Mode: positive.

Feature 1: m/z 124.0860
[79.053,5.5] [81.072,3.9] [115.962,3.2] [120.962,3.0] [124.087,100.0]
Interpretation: Tentative composition C6H10N3+. RT = 6.3 min

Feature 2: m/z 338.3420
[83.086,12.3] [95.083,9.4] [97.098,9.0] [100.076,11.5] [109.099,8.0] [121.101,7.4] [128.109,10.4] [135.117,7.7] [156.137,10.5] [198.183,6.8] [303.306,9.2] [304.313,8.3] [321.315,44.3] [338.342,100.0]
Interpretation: A weak lead: FA 22:1 amide, C22H43NO, [M+H]+. RT = 7.7 min.
Assigned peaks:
83.086: C6H11+
100.076: C5H10NO+
121.101: C9H13+
135.117: C10H15+
156.137: C9H18NO+
198.183: C12H24NO+
303.306: C22H39+ loss of H2O + NH3
321.315: C22H41O+ loss of NH3
338.342: C22H44NO+ precursor

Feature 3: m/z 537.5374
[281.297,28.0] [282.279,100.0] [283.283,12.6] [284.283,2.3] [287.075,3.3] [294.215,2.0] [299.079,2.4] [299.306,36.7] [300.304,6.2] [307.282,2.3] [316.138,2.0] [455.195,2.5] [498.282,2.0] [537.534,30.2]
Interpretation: [M+H]+ of C34H68N2O2; a weak lead is N-[2-(hexadecanoylamino)ethyl]hexadecanamide, CCCCCCCCCCCCCCCC(=O)NCCNC(=O)CCCCCCCCCCCCCCC or something close to it. Class: Fatty Acyls. This scan alone may not settle the call. RT = 7.5 min.
Chance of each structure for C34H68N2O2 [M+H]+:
N-[2-(hexadecanoylamino)ethyl]hexadecanamide, CCCCCCCCCCCCCCCC(=O)NCCNC(=O)CCCCCCCCCCCCCCC: 0.63
none of these: 0.37
Assigned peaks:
282.279: C18H36NO+
299.306: C18H39N2O+
537.534: C34H69N2O2+ precursor

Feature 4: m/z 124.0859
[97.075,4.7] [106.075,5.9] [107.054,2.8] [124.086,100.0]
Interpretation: Tentative composition C6H10N3+. This scan alone may not settle the call. RT = 7.2 min

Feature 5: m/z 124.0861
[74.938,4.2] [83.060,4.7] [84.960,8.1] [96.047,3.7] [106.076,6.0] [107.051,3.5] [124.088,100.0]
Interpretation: Ion formula C6H10N3+; adduct and structure open. This scan alone may not settle the call. RT = 6.8 min

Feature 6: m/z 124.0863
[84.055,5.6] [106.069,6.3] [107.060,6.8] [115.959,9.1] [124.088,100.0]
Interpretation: Likely formula C6H9N3 ([M+H]+, ion C6H10N3+). RT = 6.7 min

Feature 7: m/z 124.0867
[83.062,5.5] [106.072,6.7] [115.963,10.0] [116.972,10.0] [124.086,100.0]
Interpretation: Ion formula C6H10N3+; adduct and structure open. This scan alone may not settle the call. RT = 6.9 min

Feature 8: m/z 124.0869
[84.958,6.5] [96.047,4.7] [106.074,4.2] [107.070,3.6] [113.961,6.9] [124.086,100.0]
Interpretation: Likely formula C6H9N3 ([M+H]+, ion C6H10N3+). RT = 6.0 min

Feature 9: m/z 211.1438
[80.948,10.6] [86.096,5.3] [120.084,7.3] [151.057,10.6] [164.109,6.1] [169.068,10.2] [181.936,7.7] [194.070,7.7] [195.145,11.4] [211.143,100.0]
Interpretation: Ion formula C11H19N2O2+; adduct and structure open. This scan alone may not settle the call. RT = 6.9 min

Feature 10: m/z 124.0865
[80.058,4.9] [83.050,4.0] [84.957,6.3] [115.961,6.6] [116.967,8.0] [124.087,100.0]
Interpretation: Ion formula C6H10N3+; adduct and structure open. This scan alone may not settle the call. RT = 6.8 min

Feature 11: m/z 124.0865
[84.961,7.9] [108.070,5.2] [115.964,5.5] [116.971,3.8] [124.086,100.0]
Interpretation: Tentative composition C6H10N3+. RT = 6.0 min

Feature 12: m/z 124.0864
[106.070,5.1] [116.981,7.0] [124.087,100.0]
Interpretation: Ion formula C6H10N3+; adduct and structure open. This scan alone may not settle the call. RT = 6.1 min

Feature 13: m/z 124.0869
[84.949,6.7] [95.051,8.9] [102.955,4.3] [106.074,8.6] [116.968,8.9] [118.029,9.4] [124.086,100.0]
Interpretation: Tentative composition C6H10N3+. RT = 6.1 min

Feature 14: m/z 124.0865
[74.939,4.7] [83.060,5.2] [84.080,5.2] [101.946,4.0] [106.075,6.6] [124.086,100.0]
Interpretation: Ion formula C6H10N3+; adduct and structure open. RT = 6.2 min

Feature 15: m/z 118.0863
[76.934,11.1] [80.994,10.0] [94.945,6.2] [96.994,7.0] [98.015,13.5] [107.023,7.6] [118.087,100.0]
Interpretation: Tentative composition C5H12NO2+. This scan alone may not settle the call. RT = 5.9 min

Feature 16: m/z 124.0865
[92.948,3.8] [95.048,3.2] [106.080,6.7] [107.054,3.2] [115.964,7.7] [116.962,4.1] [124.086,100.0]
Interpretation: Ion formula C6H10N3+; adduct and structure open. This scan alone may not settle the call. RT = 6.8 min

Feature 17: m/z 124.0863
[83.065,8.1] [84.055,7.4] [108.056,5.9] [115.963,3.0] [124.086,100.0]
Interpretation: Likely formula C6H9N3 ([M+H]+, ion C6H10N3+). This scan alone may not settle the call. RT = 6.6 min.
Chance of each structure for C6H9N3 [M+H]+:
3,3'-Iminobispropanenitrile, N#CCCNCCC#N: 0.31
none of these: 0.69
Assigned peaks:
84.055: C3H6N3+ loss of C3H4
108.056: C5H6N3+ loss of CH4
124.086: C6H10N3+ precursor

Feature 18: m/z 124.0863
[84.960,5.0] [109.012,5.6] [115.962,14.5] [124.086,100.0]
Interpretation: Tentative composition C6H10N3+. This scan alone may not settle the call. RT = 6.6 min

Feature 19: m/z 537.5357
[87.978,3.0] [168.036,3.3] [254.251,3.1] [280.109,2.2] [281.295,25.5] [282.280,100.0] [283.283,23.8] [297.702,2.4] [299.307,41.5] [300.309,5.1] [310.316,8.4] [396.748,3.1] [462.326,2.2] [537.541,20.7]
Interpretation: [M+H]+ of C34H68N2O2; a weak lead is N-[2-(hexadecanoylamino)ethyl]hexadecanamide, CCCCCCCCCCCCCCCC(=O)NCCNC(=O)CCCCCCCCCCCCCCC or something close to it. Class: Fatty Acyls. This scan alone may not settle the call. RT = 7.5 min.
Chance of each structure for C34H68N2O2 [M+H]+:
N-[2-(hexadecanoylamino)ethyl]hexadecanamide, CCCCCCCCCCCCCCCC(=O)NCCNC(=O)CCCCCCCCCCCCCCC: 0.63
none of these: 0.37
Assigned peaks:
281.295: C18H37N2+
282.280: C18H36NO+
299.307: C18H39N2O+

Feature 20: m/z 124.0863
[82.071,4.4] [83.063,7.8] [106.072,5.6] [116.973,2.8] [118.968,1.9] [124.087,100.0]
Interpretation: Ion formula C6H10N3+; adduct and structure open. This scan alone may not settle the call. RT = 7.2 min

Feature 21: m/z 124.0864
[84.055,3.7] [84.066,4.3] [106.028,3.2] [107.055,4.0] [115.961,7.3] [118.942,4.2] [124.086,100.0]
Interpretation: Tentative composition C6H10N3+. RT = 6.8 min

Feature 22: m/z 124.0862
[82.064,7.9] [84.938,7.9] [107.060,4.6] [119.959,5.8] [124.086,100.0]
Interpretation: Likely formula C6H9N3 ([M+H]+, ion C6H10N3+). RT = 6.3 min

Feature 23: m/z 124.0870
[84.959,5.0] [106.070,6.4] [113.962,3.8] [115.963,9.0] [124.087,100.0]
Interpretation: Tentative composition C6H10N3+. RT = 6.1 min

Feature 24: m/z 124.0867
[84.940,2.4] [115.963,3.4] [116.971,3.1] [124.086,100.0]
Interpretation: Ion formula C6H10N3+; adduct and structure open. This scan alone may not settle the call. RT = 7.1 min

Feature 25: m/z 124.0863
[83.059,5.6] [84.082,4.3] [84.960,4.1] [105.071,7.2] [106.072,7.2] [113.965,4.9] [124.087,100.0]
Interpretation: Tentative composition C6H10N3+. RT = 6.2 min

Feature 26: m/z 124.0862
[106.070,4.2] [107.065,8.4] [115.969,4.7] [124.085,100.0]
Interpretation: Tentative composition C6H10N3+. RT = 6.2 min

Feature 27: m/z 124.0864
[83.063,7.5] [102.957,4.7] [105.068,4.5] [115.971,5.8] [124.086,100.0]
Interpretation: Ion formula C6H10N3+; adduct and structure open. This scan alone may not settle the call. RT = 6.8 min

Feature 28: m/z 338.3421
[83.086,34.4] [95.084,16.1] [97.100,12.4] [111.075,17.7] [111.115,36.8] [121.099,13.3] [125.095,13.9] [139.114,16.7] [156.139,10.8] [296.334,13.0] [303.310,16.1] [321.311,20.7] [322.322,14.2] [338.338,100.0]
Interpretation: Ion formula C22H44NO+; adduct and structure open. This scan alone may not settle the call. RT = 7.7 min

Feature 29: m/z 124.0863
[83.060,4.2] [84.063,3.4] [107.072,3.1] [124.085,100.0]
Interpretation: Tentative composition C6H10N3+. RT = 7.3 min

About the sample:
Source given for the study: Homo sapiens
MS platform: maXis
Extract: SPE, 100% methanol elution
Medium: tryptic soy broth
Method: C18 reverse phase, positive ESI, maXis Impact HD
Setting: anaerobic
Material: culture supernatant
Strain: Lactobacillus gasseri EX336960VC07
Project: HMP cultures full set
Accession: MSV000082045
